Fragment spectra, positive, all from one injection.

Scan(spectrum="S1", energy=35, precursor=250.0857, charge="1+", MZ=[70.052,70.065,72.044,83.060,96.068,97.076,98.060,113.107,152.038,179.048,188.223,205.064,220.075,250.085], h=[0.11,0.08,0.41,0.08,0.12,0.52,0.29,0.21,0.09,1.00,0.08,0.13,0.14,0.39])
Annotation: Losses from the precursor: CH2O to 220.075, CH3NO to 205.064. Formula candidates: C8H16N3O4S+ (86% of fragment height). If right, neutral C8H15N3O4S, [M+H]+. Under C8H16N3O4S+: assigned ions: 220.075 C7H14N3O3S+, 205.064 C7H13N2O3S+, 179.048 C5H11N2O3S+, 152.038 C4H10NO3S+, 113.107 C6H13N2+, 98.060 C5H8NO+, 97.076 C5H9N2+, 83.060 C4H7N2+, 72.044 C3H6NO+, 70.065 C4H8N+. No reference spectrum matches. RT = 587 s

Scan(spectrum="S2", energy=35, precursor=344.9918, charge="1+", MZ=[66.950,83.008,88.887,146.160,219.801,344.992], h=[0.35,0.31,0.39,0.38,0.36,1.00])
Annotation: Reads as inorganic or metal-containing ion. RT = 591 s

Scan(spectrum="S3", energy=35, precursor=122.0713, charge="1+", MZ=[42.034,52.018,54.034,79.054,80.049,81.045,122.071], h=[1.00,0.02,0.17,0.03,0.08,0.72,0.41], ann=["C2H4N+ loss of C4H4N2","","C3H4N+ loss of C3H4N2","","C5H6N+ loss of CH2N2","C4H5N2+ loss of C2H3N","C6H8N3+ precursor"])
Annotation: Ion formula C6H8N3+; adduct and structure open. This scan alone may not settle the call. RT = 591 s

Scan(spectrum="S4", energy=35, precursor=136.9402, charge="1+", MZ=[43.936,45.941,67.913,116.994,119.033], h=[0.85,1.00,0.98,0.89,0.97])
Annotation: Reads as inorganic or metal-containing ion. RT = 595 s

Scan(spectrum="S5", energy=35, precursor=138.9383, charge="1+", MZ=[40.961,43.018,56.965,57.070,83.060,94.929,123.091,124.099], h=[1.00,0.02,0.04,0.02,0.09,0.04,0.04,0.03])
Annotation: Losses from the precursor: H3PO4 to 40.961. Formula: undetermined. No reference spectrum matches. RT = 601 s

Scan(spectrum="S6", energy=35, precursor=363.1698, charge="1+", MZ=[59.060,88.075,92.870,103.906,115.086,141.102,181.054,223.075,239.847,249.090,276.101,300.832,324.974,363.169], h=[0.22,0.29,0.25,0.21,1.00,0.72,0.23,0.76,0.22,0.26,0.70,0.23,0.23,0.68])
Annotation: Small ions: 141.102 C7H13N2O+, 115.086 C5H11N2O+, 88.075 C4H10NO+, 59.060 C2H7N2+. Formula candidates: C14H27N4O5S+ (63% of fragment height); C22H23N2O3+ (52% of fragment height). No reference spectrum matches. RT = 611 s

Scan(spectrum="S7", energy=35, precursor=133.0972, charge="1+", MZ=[42.034,44.049,44.979,45.033,61.011,70.065,72.044,87.026,88.075,95.105,116.070,121.918], h=[0.09,0.40,0.07,0.46,0.14,0.21,1.00,0.14,0.19,0.07,0.78,0.06], ann=["C2H4N+ loss of C3H9NO2","C2H6N+ loss of C3H7NO2","","C2H5O+ loss of C3H8N2O","","C4H8N+ loss of CH5NO2","C3H6NO+ loss of C2H7NO","","C4H10NO+ loss of CH3NO","","C5H10NO2+ loss of NH3",""])
Annotation: [M+H]+ of C5H12N2O2, probably N-(2-aminoethyl)-N-(2-hydroxyethyl)formamide, NCCN(C=O)CCO. Class: Carboxylic acids and derivatives. RT = 613 s.
Possible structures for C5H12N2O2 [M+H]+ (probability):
- N-(2-aminoethyl)-N-(2-hydroxyethyl)formamide, NCCN(C=O)CCO: 0.76
- none of these: 0.24

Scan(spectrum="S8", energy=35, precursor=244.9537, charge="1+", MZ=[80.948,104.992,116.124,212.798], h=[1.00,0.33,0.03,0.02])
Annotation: Reads as inorganic or metal-containing ion. RT = 632 s

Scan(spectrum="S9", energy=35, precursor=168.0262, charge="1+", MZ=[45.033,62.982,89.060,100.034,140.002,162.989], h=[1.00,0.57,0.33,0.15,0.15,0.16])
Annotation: Small ions: 45.033 C2H5O+. Formula: undetermined. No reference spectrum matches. RT = 642 s

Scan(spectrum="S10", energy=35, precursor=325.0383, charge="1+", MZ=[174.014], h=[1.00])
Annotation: Formula candidates: C12H15ClN2NaO3S+ (73% of fragment height). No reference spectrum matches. RT = 643 s

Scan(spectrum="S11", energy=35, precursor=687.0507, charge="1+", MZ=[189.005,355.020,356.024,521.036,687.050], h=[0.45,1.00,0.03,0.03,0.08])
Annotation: Formula candidates: C21H20N4NaO21+ (95% of fragment height). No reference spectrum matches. RT = 645 s

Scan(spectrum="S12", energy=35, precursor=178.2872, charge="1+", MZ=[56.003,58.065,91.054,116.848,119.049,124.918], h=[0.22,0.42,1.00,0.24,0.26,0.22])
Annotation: Formula: undetermined. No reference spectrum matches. RT = 659 s

Scan(spectrum="S13", energy=35, precursor=302.1149, charge="1+", MZ=[84.081,100.076,157.133,174.019,261.088], h=[0.03,0.03,0.15,0.03,1.00], ann=["","","C8H17N2O+ loss of C2H4NNaO3S","","C8H18N2NaO4S+ loss of C2H3N"])
Annotation: Best ion formula, uncertain: C10H21N3NaO4S+. Another ion of the same compound would help confirm this. RT = 659 s

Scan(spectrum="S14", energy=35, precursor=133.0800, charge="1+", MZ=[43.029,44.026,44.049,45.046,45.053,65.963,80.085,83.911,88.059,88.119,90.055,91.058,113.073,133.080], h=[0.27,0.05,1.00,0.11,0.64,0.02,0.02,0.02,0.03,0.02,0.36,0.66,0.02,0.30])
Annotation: [M+H]+ of C4H9N3O2, probably Creatine, CN(CC(=O)O)C(=N)N. Class: Carboxylic acids and derivatives. The selected precursor is its M+1 isotope peak. RT = 680 s

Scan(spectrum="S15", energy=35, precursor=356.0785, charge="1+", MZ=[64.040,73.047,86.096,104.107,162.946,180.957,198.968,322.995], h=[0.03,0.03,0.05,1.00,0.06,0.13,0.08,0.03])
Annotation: Small ions: 104.107 C5H14NO+, 86.096 C5H12N+. Formula: undetermined. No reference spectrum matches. RT = 713 s

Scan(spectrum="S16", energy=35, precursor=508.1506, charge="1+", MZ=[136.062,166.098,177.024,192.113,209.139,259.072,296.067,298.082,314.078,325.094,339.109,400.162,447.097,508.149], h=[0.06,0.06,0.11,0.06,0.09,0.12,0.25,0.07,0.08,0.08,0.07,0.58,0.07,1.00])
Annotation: Small ions: 166.098 C8H12N3O+, 136.062 C5H6N5+. Formula: undetermined. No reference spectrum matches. RT = 728 s

Scan(spectrum="S17", energy=35, precursor=255.0647, charge="1+", MZ=[44.049,45.019,56.049,84.044,85.028,102.002,108.011,126.022,126.967,130.050,164.037,192.032], h=[0.06,0.04,0.06,1.00,0.07,0.05,0.15,0.98,0.05,0.28,0.13,0.19], ann=["C2H6N+","","C3H6N+ loss of C4H9NO6S","C4H6NO+ loss of C3H9NO5S","C4H5O2+ loss of C3H10N2O4S","","C2H6NO2S+ loss of C5H9NO4","C2H8NO3S+ loss of C5H7NO3","","C5H8NO3+ (piece *C(=O)CCC(N)C(=O)O)","C5H10NO3S+ loss of C2H5NO3","C6H10NO4S+ loss of CH5NO2"])
Annotation: [M+H]+ of C7H14N2O6S, probably Glutaurine, NC(CCC(=O)NCCS(=O)(=O)O)C(=O)O. Class: Carboxylic acids and derivatives. RT = 741 s.
Possible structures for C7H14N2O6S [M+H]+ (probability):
- Glutaurine, NC(CCC(=O)NCCS(=O)(=O)O)C(=O)O: 0.76
- 5-amino-5-oxo-2-(2-sulfoethylamino)pentanoic acid, NC(=O)CCC(NCCS(=O)(=O)O)C(=O)O: 0.05
- none of these: 0.19

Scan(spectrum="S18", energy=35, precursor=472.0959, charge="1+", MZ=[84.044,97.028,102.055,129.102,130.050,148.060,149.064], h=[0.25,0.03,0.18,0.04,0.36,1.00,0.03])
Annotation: Small ions: 148.060 C5H10NO4+, 130.050 C5H8NO3+, 102.055 C4H8NO2+, 84.044 C4H6NO+. Formula candidates: C25H18N3O5S+ (95% of fragment height). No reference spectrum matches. RT = 743 s

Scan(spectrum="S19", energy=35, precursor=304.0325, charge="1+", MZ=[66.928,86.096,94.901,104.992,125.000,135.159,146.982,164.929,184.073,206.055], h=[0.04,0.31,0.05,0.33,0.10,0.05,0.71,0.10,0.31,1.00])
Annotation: Losses from the precursor: H3PO4 to 206.055. Small ions: 86.096 C5H12N+. Formula: undetermined. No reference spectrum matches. RT = 794 s

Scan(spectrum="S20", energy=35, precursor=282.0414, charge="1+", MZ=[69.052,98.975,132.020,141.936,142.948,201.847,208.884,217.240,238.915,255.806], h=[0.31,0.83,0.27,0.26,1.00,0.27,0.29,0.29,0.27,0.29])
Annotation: Reads as inorganic or metal-containing ion. RT = 798 s

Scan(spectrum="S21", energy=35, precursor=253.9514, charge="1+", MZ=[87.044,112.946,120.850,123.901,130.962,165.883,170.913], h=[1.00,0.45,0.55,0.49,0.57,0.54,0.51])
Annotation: Reads as inorganic or metal-containing ion. RT = 831 s

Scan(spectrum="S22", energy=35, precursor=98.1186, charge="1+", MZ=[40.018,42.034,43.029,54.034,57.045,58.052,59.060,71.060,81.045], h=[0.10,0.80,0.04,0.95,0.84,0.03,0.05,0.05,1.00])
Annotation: Formula: undetermined. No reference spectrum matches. RT = 901 s

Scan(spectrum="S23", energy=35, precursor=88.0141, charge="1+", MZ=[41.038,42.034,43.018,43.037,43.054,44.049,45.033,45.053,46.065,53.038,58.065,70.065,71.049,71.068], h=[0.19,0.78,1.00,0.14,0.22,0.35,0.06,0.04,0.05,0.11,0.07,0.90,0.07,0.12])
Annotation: Small ions: 43.018 C2H3O+. Formula: undetermined. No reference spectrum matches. RT = 901 s

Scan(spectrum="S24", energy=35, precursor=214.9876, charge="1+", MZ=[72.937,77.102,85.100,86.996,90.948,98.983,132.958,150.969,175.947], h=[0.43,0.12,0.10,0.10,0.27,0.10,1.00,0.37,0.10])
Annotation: Reads as inorganic or metal-containing ion. RT = 907 s

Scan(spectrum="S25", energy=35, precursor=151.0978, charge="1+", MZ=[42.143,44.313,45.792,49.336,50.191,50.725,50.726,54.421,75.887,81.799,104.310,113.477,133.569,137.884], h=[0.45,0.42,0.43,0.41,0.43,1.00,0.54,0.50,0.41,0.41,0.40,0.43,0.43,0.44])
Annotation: Best ion formula, uncertain: C7H11N4+. Another ion of the same compound would help confirm this. Some main peaks are unassigned, so the spectrum may be mixed. The spectrum may be mixed. RT = 924 s

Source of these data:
Source: Homo sapiens
Acquired on: Thermo Orbitrap Fusion Lumos Tribrid
Treatment: untreated control
Material: CAR-T cells
Health: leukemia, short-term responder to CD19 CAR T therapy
Method: HILIC positive mode
Sample: outcome: Short term responders
Data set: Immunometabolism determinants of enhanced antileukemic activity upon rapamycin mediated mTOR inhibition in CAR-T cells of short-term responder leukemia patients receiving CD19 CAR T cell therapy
